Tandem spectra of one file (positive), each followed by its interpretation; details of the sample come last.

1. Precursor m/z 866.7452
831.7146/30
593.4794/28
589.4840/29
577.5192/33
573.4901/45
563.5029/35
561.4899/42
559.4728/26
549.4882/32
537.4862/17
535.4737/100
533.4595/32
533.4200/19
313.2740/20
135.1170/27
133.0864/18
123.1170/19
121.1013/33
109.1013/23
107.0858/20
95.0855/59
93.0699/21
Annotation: Ion formula probably C52H100NO8+. It comes off at 10.0 min. Collision energy 35.
Peak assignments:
  93.0699: C7H9+
  95.0855: C7H11+
  107.0858: C8H11+
  109.1013: C8H13+
  123.1170: C9H15+
  313.2740: C19H37O3+
  535.4737: C34H63O4+
  537.4862: C34H65O4+
  549.4882: C35H65O4+
  561.4899: C36H65O4+
  563.5029: C36H67O4+
  577.5192: C37H69O4+
  593.4794: C36H65O6+

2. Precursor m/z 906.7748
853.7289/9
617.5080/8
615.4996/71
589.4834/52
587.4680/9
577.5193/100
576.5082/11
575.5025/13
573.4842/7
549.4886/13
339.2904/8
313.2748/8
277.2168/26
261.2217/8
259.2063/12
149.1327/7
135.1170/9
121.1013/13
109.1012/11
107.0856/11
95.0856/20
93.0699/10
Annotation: Ion formula probably C55H104NO8+. It comes off at 10.0 min. Collision energy 35.
Peak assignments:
  93.0699: C7H9+
  95.0856: C7H11+
  107.0856: C8H11+
  109.1012: C8H13+
  149.1327: C11H17+
  259.2063: C18H27O+
  261.2217: C18H29O+
  277.2168: C18H29O2+
  313.2748: C19H37O3+
  339.2904: C21H39O3+
  549.4886: C35H65O4+
  575.5025: C37H67O4+
  577.5193: C37H69O4+
  589.4834: C37H65O5+
  853.7289: C55H97O6+ loss of 2 H2O + NH3

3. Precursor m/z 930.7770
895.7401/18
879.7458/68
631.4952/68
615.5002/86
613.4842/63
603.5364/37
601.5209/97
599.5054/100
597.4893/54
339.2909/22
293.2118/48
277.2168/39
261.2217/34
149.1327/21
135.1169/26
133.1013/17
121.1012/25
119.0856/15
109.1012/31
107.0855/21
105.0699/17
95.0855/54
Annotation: Ion formula probably C57H104NO8+. It comes off at 10.0 min. Collision energy 35.
Peak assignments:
  95.0855: C7H11+
  105.0699: C8H9+
  107.0855: C8H11+
  109.1012: C8H13+
  119.0856: C9H11+
  133.1013: C10H13+
  149.1327: C11H17+
  261.2217: C18H29O+
  277.2168: C18H29O2+
  293.2118: C18H29O3+
  339.2909: C21H39O3+
  597.4893: C39H65O4+
  599.5054: C39H67O4+
  601.5209: C39H69O4+
  603.5364: C39H71O4+
  613.4842: C39H65O5+
  615.5002: C39H67O5+
  631.4952: C39H67O6+
  895.7401: C57H99O7+ loss of H2O + NH3

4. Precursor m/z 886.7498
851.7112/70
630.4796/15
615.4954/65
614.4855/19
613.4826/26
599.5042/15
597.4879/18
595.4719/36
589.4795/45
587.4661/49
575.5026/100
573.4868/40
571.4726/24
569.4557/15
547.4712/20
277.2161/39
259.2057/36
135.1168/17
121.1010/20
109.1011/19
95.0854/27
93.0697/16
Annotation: Ion formula probably C55H100NO7+. It comes off at 10.0 min. Collision energy 35.
Peak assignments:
  93.0697: C7H9+
  95.0854: C7H11+
  109.1011: C8H13+
  259.2057: C18H27O+
  277.2161: C18H29O2+
  547.4712: C35H63O4+
  569.4557: C37H61O4+
  571.4726: C37H63O4+
  573.4868: C37H65O4+
  575.5026: C37H67O4+
  587.4661: C37H63O5+
  597.4879: C39H65O4+
  599.5042: C39H67O4+
  613.4826: C39H65O5+
  851.7112: C55H95O6+ loss of H2O + NH3

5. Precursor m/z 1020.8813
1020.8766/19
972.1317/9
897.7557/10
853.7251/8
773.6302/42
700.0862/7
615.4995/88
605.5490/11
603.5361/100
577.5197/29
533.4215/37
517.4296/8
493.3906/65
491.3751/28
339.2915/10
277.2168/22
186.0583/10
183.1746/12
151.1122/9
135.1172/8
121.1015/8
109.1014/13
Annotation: Low-mass fragments fit 151.1122 C10H15O+, 109.1014 C8H13+. It comes off at 10.0 min. Collision energy 35.

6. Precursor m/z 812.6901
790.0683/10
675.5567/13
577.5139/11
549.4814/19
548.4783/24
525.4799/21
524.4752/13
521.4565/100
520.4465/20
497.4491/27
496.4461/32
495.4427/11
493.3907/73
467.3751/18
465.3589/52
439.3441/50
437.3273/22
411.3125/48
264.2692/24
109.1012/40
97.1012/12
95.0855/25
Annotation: Tentatively the lipid HexCer 42:2;O2 (C48H91NO8, [M+H]+). The selected precursor is its M+2 isotope peak. It comes off at 10.0 min. Collision energy 35.

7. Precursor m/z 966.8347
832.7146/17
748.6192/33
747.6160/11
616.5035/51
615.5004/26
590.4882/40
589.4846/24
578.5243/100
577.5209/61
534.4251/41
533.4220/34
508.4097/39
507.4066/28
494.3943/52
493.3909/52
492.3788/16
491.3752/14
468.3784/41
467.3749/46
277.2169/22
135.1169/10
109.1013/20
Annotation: Low-mass fragments fit 109.1013 C8H13+. It comes off at 10.0 min. Collision energy 35.

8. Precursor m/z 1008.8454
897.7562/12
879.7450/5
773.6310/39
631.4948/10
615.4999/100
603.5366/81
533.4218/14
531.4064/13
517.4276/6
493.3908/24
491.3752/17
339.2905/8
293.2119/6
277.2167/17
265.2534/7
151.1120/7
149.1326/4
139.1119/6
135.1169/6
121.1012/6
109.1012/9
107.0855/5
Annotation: Low-mass fragments fit 151.1120 C10H15O+, 139.1119 C9H15O+, 109.1012 C8H13+. It comes off at 10.0 min. Collision energy 35.

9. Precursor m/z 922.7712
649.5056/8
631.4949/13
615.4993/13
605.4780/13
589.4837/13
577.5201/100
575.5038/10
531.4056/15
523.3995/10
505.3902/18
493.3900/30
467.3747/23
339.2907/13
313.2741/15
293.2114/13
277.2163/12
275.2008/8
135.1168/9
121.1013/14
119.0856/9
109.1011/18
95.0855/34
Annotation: Ion C55H104NO9+, likely [M+NH4]+ of C55H100O9; structure open. It comes off at 10.0 min. Collision energy 35.
Peak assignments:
  95.0855: C7H11+
  109.1011: C8H13+
  119.0856: C9H11+
  275.2008: C18H27O2+
  277.2163: C18H29O2+
  293.2114: C18H29O3+
  313.2741: C19H37O3+
  339.2907: C21H39O3+
  467.3747: C28H51O5+
  493.3900: C30H53O5+
  505.3902: C31H53O5+
  523.3995: C31H55O6+
  575.5038: C37H67O4+
  577.5201: C37H69O4+
  589.4837: C37H65O5+
  605.4780: C37H65O6+
  649.5056: C39H69O7+

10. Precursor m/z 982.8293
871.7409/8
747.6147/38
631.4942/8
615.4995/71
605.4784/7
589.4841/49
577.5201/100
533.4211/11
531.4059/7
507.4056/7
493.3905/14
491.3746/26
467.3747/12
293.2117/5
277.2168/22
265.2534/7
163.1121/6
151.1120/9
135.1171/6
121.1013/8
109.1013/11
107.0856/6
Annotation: Low-mass fragments fit 163.1121 C11H15O+, 151.1120 C10H15O+, 109.1013 C8H13+, 107.0856 C8H11+. It comes off at 10.0 min. Collision energy 35.

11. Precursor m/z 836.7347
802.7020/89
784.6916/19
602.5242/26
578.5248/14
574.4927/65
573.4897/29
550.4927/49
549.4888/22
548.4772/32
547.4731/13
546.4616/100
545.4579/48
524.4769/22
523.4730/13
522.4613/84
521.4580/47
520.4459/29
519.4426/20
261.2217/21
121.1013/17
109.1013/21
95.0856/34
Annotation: Composition C51H98NO7+; not identified further. It comes off at 10.0 min. Collision energy 35.

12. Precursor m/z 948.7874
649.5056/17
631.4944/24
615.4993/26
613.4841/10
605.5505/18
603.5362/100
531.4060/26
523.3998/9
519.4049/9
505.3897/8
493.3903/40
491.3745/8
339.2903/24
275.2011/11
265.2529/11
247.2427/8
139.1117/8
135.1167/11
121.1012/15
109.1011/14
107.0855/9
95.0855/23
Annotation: Ion formula probably C57H106NO9+. It comes off at 10.0 min. Collision energy 35.
Peak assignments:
  95.0855: C7H11+
  107.0855: C8H11+
  109.1011: C8H13+
  139.1117: C9H15O+
  247.2427: C18H31+
  265.2529: C18H33O+
  275.2011: C18H27O2+
  339.2903: C21H39O3+
  491.3745: C30H51O5+
  493.3903: C30H53O5+
  505.3897: C31H53O5+
  519.4049: C32H55O5+
  523.3998: C31H55O6+
  531.4060: C33H55O5+
  603.5362: C39H71O4+
  605.5505: C39H73O4+
  615.4993: C39H67O5+
  631.4944: C39H67O6+
  649.5056: C39H69O7+

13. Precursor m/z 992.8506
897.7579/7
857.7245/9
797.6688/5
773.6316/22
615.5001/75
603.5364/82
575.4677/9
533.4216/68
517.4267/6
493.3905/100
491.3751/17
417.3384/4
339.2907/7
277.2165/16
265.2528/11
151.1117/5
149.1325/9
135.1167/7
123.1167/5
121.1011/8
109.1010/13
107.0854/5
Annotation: Low-mass fragments fit 151.1117 C10H15O+, 149.1325 C11H17+, 109.1010 C8H13+, 107.0854 C8H11+. It comes off at 10.0 min. Collision energy 35.

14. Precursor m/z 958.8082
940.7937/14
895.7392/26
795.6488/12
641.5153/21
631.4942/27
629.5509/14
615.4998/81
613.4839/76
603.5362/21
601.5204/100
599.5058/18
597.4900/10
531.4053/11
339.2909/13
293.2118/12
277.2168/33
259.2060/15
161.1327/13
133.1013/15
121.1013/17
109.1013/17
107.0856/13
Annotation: Ion C59H108NO8+, likely [M+NH4]+ of C59H104O8; structure open. It comes off at 10.0 min. Collision energy 35.
Peak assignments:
  107.0856: C8H11+
  109.1013: C8H13+
  133.1013: C10H13+
  161.1327: C12H17+
  259.2060: C18H27O+
  277.2168: C18H29O2+
  293.2118: C18H29O3+
  339.2909: C21H39O3+
  531.4053: C33H55O5+
  597.4900: C39H65O4+
  599.5058: C39H67O4+
  601.5204: C39H69O4+
  603.5362: C39H71O4+
  613.4839: C39H65O5+
  615.4998: C39H67O5+
  629.5509: C41H73O4+
  631.4942: C39H67O6+
  641.5153: C41H69O5+
  895.7392: C57H99O7+ loss of C2H9NO
  940.7937: C59H106NO7+ loss of H2O

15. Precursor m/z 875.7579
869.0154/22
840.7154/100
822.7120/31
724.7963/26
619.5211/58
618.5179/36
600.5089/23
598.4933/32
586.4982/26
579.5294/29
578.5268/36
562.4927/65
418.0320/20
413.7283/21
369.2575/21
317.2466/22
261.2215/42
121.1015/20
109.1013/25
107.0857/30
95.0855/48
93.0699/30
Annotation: Low-mass fragments fit 109.1013 C8H13+, 107.0857 C8H11+, 95.0855 C7H11+, 93.0699 C7H9+. It comes off at 10.0 min. Collision energy 35.

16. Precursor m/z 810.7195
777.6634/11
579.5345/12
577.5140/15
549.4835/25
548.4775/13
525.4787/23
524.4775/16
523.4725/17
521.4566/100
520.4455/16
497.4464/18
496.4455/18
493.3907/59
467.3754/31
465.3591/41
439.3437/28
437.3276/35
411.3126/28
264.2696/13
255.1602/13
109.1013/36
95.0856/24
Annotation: Ion C49H96NO7+, likely [M+H]+ of C49H95NO7; structure open. A better scan would help confirm this. It comes off at 10.0 min. Collision energy 35.
Structure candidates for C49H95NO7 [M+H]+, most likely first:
  CCCCCCCCCCCCCC=CC(O)C(COC1CC(CO)C(O)C(O)C1O)NC(=O)CCCCCCCCCCCCCCCCCCCCCCC (in silico), p=0.05
  CCCCCCCCCCCCCC=CC(O)C(COC1OC(CO)C(O)C(O)C1C)NC(=O)CCCCCCCCCCCCCCCCCCCCCCC (in silico), p=0.05
  other, p=0.90
Peak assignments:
  95.0856: C7H11+
  109.1013: C8H13+
  255.1602: C14H23O4+
  264.2696: C18H34N+
  411.3126: C24H43O5+
  437.3276: C26H45O5+
  439.3437: C26H47O5+
  467.3754: C28H51O5+
  521.4566: C33H61O4+
  523.4725: C33H63O4+
  579.5345: C37H71O4+

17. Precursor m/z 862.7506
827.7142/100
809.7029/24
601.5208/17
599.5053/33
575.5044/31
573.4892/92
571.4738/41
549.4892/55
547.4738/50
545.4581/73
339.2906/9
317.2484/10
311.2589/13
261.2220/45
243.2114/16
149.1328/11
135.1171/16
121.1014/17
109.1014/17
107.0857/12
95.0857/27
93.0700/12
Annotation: Ion formula probably C53H100NO7+. It comes off at 10.0 min. Collision energy 35.
Peak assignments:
  93.0700: C7H9+
  95.0857: C7H11+
  107.0857: C8H11+
  109.1014: C8H13+
  149.1328: C11H17+
  243.2114: C18H27+
  261.2220: C18H29O+
  311.2589: C19H35O3+
  317.2484: C21H33O2+
  339.2906: C21H39O3+
  545.4581: C35H61O4+
  547.4738: C35H63O4+
  549.4892: C35H65O4+
  573.4892: C37H65O4+
  575.5044: C37H67O4+
  601.5208: C39H69O4+
  809.7029: C53H93O5+ loss of 2 H2O + NH3
  827.7142: C53H95O6+ loss of H2O + NH3

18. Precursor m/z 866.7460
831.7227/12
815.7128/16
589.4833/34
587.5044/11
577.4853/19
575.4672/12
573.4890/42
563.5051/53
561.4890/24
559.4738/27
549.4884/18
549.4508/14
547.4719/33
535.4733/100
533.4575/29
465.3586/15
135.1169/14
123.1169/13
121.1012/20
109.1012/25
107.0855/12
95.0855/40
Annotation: Ion formula probably C52H100NO8+. It comes off at 10.0 min. Collision energy 35.
Peak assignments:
  95.0855: C7H11+
  107.0855: C8H11+
  109.1012: C8H13+
  123.1169: C9H15+
  465.3586: C28H49O5+
  533.4575: C34H61O4+
  535.4733: C34H63O4+
  547.4719: C35H63O4+
  549.4508: C34H61O5+
  549.4884: C35H65O4+
  561.4890: C36H65O4+
  563.5051: C36H67O4+
  577.4853: C36H65O5+

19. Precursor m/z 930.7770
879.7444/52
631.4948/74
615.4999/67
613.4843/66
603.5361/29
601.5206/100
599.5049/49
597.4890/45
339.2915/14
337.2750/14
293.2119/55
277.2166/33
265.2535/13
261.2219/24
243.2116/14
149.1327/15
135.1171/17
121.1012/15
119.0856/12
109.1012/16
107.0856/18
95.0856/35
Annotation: Ion formula probably C57H104NO8+. It comes off at 10.0 min. Collision energy 35.
Peak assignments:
  95.0856: C7H11+
  107.0856: C8H11+
  109.1012: C8H13+
  119.0856: C9H11+
  149.1327: C11H17+
  243.2116: C18H27+
  261.2219: C18H29O+
  265.2535: C18H33O+
  277.2166: C18H29O2+
  293.2119: C18H29O3+
  337.2750: C21H37O3+
  339.2915: C24H37N+•
  597.4890: C39H65O4+
  599.5049: C39H67O4+
  601.5206: C39H69O4+
  603.5361: C39H71O4+
  613.4843: C39H65O5+
  615.4999: C39H67O5+
  631.4948: C39H67O6+

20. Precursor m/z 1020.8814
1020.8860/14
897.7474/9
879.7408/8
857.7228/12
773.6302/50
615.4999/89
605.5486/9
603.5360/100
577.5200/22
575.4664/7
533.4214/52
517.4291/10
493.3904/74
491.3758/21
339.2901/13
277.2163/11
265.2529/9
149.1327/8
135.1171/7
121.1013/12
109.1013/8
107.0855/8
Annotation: Low-mass fragments fit 149.1327 C11H17+, 109.1013 C8H13+, 107.0855 C8H11+. It comes off at 10.0 min. Collision energy 35.

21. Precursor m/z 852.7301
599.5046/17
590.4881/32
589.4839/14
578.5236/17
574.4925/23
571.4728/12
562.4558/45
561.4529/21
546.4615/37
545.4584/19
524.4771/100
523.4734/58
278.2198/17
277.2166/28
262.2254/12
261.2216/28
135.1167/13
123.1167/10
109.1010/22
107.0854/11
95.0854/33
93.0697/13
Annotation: Ion formula probably C51H98NO8+. A better scan would help confirm this. It comes off at 10.0 min. Collision energy 35.

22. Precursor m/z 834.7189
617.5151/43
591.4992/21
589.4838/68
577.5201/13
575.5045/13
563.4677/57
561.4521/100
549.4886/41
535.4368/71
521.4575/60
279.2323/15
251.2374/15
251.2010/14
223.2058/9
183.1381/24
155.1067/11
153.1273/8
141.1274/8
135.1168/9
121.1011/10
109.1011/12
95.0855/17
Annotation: Ion formula probably C51H96NO7+. It comes off at 10.0 min. Collision energy 35.
Peak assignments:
  95.0855: C7H11+
  109.1011: C8H13+
  141.1274: C9H17O+
  153.1273: C10H17O+
  155.1067: C9H15O2+
  183.1381: C11H19O2+
  223.2058: C15H27O+
  251.2010: C16H27O2+
  251.2374: C17H31O+
  279.2323: C18H31O2+
  521.4575: C33H61O4+
  535.4368: C33H59O5+
  549.4886: C35H65O4+
  561.4521: C35H61O5+
  563.4677: C35H63O5+
  575.5045: C37H67O4+
  577.5201: C37H69O4+
  589.4838: C37H65O5+
  591.4992: C37H67O5+
  617.5151: C39H69O5+

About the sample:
Organism: Homo sapiens
Acquired on: Obitrap ID-X Tribrid
Clinical group: deceased body donor
Method: reversed-phase C18, positive ESI, lipidomics
Material: tibial bone
Time: 2-10 days (fresh, pre-placement)
Decomposition stage: Fresh
Study: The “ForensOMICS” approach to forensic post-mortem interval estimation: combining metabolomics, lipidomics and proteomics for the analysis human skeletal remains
